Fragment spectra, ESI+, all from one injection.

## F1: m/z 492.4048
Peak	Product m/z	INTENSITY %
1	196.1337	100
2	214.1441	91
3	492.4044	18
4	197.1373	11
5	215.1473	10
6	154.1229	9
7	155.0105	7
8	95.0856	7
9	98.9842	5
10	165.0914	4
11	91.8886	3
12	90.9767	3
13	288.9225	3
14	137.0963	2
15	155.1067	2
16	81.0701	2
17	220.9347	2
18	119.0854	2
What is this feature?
Tentative composition C30H54NO4+. Eluted at 341 s.
Fragment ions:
  95.0856 C7H11+
  154.1229 C9H16NO+
  196.1337 C11H18NO2+
  214.1441 C11H20NO3+
  492.4044 C30H54NO4+ (precursor)

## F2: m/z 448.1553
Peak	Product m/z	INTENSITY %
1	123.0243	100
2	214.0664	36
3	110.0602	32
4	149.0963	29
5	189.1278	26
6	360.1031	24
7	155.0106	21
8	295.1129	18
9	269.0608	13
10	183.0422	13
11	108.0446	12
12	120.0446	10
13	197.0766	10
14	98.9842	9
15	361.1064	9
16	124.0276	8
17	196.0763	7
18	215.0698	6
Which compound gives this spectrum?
Tentative composition C26H23FNO5+. Eluted at 321 s.
Fragment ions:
  108.0446 C6H6NO+
  110.0602 C6H8NO+
  120.0446 C7H6NO+
  123.0243 C7H4FO+
  149.0963 C10H13O+
  197.0766 C14H10F+
  214.0664 C13H9FNO+

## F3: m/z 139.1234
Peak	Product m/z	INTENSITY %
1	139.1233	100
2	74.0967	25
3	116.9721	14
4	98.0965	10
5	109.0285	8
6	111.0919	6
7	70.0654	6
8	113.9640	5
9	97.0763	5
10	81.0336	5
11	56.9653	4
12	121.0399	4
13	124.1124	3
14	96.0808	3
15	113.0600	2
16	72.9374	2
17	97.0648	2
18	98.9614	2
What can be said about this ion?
Tentative composition C8H15N2+. The call may need more than this one scan. Eluted at 324 s.
Fragment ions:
  70.0654 C4H8N+ (C4H7N lost)
  74.0967 C4H12N+ (C4H3N lost)
  96.0808 C6H10N+ (C2H5N lost)
  97.0763 C5H9N2+ (C3H6 lost)
  98.0965 C6H12N+ (C2H3N lost)
  111.0919 C6H11N2+ (C2H4 lost)
  139.1233 C8H15N2+ (precursor)

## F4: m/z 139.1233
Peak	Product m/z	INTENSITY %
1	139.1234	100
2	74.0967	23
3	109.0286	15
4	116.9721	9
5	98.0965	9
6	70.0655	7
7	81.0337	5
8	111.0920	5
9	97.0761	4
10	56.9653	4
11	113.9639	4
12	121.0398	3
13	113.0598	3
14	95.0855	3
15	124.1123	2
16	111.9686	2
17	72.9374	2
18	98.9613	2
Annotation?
Tentative composition C8H15N2+. The call may need more than this one scan. Eluted at 313 s.
Fragment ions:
  70.0655 C4H8N+ (C4H7N lost)
  74.0967 C4H12N+ (C4H3N lost)
  95.0855 C7H11+ (CH4N2 lost)
  97.0761 C5H9N2+ (C3H6 lost)
  98.0965 C6H12N+ (C2H3N lost)
  111.0920 C6H11N2+ (C2H4 lost)
  139.1234 C8H15N2+ (precursor)

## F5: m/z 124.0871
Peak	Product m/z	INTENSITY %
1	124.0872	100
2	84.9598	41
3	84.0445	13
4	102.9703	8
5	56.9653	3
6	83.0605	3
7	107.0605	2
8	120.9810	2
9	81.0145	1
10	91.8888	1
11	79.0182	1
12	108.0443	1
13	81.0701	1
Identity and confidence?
Tentative composition C6H10N3+. The call may need more than this one scan. Eluted at 326 s.

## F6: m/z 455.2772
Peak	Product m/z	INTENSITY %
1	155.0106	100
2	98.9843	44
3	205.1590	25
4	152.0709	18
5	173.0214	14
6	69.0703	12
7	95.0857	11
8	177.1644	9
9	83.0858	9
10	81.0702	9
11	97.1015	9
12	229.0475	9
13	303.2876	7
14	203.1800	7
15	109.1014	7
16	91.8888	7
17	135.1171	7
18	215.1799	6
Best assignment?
Tentatively the lipid LPG O-15:1 (C21H43O8P, [M+H]+). Eluted at 339 s.
Fragment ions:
  69.0703 C5H9+
  81.0702 C6H9+
  83.0858 C6H11+
  95.0857 C7H11+
  97.1015 C7H13+
  98.9843 H4O4P+
  109.1014 C8H13+
  135.1171 C10H15+
  155.0106 C3H8O5P+
  173.0214 C3H10O6P+
  177.1644 C13H21+
  203.1800 C15H23+
  205.1590 C14H21O+
  215.1799 C16H23+
  229.0475 C6H14O7P+

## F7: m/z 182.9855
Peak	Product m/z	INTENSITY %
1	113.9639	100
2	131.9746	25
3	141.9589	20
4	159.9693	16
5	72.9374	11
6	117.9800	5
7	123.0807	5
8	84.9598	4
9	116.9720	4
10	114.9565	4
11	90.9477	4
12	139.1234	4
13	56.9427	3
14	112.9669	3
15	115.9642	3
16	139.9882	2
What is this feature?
Likely inorganic or metal-containing ion. Eluted at 313 s.

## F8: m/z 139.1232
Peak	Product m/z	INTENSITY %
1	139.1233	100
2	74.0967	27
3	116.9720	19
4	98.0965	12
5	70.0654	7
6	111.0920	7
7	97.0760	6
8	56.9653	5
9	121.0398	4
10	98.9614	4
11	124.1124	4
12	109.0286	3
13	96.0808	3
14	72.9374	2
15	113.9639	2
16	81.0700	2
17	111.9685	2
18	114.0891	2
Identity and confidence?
Tentative composition C8H15N2+. A better scan would help confirm this. Eluted at 335 s.
Fragment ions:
  70.0654 C4H8N+ (C4H7N lost)
  74.0967 C4H12N+ (C4H3N lost)
  81.0700 C6H9+ (C2H6N2 lost)
  96.0808 C6H10N+ (C2H5N lost)
  97.0760 C5H9N2+ (C3H6 lost)
  98.0965 C6H12N+ (C2H3N lost)
  111.0920 C6H11N2+ (C2H4 lost)
  139.1233 C8H15N2+ (precursor)

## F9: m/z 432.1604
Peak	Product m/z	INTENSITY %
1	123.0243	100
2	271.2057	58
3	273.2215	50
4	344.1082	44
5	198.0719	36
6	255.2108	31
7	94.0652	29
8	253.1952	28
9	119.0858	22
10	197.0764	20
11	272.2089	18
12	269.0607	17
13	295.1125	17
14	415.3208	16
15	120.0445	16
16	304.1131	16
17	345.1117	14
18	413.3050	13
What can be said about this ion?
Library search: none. No confident formula. By mass alone: 119.0858 C9H11+, 94.0652 C6H8N+. Eluted at 337 s.

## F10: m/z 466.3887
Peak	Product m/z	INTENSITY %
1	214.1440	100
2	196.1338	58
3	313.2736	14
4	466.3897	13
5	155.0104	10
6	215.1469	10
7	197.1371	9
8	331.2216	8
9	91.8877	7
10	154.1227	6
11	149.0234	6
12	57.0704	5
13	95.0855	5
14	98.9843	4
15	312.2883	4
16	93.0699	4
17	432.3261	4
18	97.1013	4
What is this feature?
Tentative composition C28H52NO4+. Eluted at 338 s.
Fragment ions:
  57.0704 C4H9+
  95.0855 C7H11+
  149.0234 C8H5O3+
  154.1227 C9H16NO+
  196.1338 C11H18NO2+
  214.1440 C11H20NO3+
  313.2736 C19H37O3+ (C9H15NO lost)
  466.3897 C28H52NO4+ (precursor)

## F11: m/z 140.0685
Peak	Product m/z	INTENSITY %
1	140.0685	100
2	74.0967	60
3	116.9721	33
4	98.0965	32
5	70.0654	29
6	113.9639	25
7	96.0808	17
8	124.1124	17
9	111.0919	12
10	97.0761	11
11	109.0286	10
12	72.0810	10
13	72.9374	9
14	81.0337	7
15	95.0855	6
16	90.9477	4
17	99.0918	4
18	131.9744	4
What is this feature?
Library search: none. No confident formula. By mass alone: 72.0810 C4H10N+, 70.0654 C4H8N+. Commonly read as 70.0654 (proline immonium), though other structures fit. Eluted at 338 s.

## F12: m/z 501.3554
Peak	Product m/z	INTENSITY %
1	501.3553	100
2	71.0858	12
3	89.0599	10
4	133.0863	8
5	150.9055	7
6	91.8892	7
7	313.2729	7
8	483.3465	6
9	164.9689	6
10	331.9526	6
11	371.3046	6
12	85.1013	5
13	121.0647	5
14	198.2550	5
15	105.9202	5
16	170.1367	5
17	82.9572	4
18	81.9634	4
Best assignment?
The ion is C29H50NaO5+. Another ion of the same compound would help confirm this. Eluted at 337 s.

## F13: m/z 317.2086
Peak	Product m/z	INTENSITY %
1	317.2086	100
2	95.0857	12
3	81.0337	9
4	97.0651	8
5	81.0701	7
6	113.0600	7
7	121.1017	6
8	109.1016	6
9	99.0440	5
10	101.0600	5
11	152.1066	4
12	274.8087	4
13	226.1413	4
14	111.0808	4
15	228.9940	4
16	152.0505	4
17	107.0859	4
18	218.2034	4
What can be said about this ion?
Likely formula C18H30O3 ([M+Na]+, ion C18H30NaO3+). A better scan would help confirm this. Eluted at 333 s.
Fragment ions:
  81.0337 C5H5O+
  81.0701 C6H9+
  95.0857 C7H11+
  97.0651 C6H9O+
  99.0440 C5H7O2+
  101.0600 C5H9O2+
  107.0859 C8H11+
  109.1016 C8H13+
  111.0808 C7H11O+
  113.0600 C6H9O2+
  121.1017 C9H13+ (C9H17NaO3 lost)
  218.2034 C16H26+•
  317.2086 C18H30NaO3+ (precursor)

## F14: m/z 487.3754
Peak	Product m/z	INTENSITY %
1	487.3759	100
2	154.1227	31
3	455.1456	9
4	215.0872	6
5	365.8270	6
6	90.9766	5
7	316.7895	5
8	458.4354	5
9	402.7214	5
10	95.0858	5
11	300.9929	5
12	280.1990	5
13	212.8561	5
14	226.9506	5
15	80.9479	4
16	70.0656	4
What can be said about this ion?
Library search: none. No confident formula. By mass alone: 154.1227 C9H16NO+, 95.0858 C7H11+, 70.0656 C4H8N+. Eluted at 327 s.

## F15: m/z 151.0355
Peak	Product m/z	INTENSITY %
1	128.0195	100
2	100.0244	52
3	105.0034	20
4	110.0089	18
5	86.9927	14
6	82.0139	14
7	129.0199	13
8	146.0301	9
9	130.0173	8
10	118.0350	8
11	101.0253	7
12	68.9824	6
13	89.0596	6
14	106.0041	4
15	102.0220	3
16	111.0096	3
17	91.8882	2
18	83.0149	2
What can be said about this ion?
Likely magnesium adduct ion: MgC5H7N2O2+. Eluted at 325 s.
